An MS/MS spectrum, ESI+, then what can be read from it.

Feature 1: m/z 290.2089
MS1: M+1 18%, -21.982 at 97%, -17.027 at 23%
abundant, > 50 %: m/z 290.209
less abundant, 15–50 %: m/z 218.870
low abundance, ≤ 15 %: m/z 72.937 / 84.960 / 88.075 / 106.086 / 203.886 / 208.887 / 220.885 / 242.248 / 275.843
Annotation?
Best ion formula, uncertain: C16H29NNaO2+. Another ion of the same compound would help confirm this. Elutes at 13.6 min. Collision energy 32.

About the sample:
Organism or sample type: Homo sapiens
MS platform: Thermo Q Exactive HF-X Orbitrap
Study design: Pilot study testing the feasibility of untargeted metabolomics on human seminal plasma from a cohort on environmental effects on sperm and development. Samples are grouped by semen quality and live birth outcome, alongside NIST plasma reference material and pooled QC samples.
Clinical group: normal semen quality
Birth outcome: Live birth
Material: seminal plasma
Sample: seminal quality: NSQ
Project: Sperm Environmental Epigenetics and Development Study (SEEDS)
